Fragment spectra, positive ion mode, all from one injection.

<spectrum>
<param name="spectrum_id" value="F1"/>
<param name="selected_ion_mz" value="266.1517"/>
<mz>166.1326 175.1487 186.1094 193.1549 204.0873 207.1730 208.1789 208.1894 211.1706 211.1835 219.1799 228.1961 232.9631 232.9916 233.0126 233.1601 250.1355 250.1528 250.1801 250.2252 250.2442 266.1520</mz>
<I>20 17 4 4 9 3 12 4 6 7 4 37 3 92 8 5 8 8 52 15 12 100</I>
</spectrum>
Best ion formula, uncertain: C13H25KNO2+. Another ion of the same compound would help confirm this. Some main peaks are unassigned, so the spectrum may be mixed. It comes off at 0.6 min.

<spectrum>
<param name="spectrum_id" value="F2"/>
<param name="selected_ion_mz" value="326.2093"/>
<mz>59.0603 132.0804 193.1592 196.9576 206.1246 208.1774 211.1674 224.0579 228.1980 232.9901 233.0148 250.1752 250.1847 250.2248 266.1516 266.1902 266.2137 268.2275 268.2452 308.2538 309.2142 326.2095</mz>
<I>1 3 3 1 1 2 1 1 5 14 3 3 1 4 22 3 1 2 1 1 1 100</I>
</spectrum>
Mass differences fit C2H4O2 to 266.1902. Small ions: 132.0804 C9H10N+. It comes off at 0.6 min.

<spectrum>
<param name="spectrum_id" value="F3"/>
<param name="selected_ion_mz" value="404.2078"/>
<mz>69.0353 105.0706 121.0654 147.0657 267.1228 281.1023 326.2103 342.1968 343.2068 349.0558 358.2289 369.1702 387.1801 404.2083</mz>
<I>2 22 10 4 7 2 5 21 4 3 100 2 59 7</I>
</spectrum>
Best ion formula, uncertain: C22H30NO6+. Some main peaks are unassigned, so the spectrum may be mixed. It comes off at 0.6 min.

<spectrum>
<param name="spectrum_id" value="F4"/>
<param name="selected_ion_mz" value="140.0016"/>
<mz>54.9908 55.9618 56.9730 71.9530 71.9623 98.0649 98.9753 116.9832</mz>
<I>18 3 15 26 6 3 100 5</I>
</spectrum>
Likely inorganic or metal-containing ion. It comes off at 0.7 min.

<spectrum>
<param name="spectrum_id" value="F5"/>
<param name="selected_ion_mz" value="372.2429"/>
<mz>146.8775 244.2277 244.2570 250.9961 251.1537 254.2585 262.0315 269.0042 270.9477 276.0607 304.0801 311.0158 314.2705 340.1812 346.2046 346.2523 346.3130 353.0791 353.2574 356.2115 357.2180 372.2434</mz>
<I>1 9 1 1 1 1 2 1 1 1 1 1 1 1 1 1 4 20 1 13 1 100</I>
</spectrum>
Composition C25H30N3+; not identified further. A better scan would help confirm this. It comes off at 0.7 min.

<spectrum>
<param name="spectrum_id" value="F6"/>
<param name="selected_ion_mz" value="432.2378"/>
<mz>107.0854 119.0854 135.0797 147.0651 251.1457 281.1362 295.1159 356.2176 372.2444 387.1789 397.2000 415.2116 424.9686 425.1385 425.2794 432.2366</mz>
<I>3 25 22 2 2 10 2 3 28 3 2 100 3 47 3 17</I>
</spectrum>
Best ion formula, uncertain: C24H34NO6+. Another ion of the same compound would help confirm this. It comes off at 0.7 min.
Annotated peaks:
- 432.2366 C24H34NO6+ precursor
- 415.2116 C24H31O6+ (NH3 lost)
- 135.0797 C9H11O+
- 119.0854 C9H11+

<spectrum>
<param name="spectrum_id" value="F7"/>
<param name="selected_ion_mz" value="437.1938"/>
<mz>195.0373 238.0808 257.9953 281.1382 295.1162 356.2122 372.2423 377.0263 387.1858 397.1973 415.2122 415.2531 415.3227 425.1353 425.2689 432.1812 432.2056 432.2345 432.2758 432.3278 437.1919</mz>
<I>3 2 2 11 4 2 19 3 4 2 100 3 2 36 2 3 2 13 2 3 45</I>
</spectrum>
Best ion formula, uncertain: C24H30NaO6+. Another ion of the same compound would help confirm this. Some main peaks are unassigned, so the spectrum may be mixed. It comes off at 0.7 min.

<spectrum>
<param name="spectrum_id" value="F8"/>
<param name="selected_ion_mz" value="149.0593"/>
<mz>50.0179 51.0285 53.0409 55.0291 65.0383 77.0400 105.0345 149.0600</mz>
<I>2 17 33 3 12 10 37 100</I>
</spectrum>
Tentatively 2-Hydroxyethyl benzoate, O=C(OCCO)c1ccccc1 (C9H10O3, [M+H-H2O]+). It comes off at 0.7 min.

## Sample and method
Organism or sample type: Rattus norvegicus
Preparation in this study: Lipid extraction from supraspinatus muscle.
Setting: right shoulder
Health: rotator cuff tear
Time: 10 days after surgery
Material: supraspinatus muscle
Title: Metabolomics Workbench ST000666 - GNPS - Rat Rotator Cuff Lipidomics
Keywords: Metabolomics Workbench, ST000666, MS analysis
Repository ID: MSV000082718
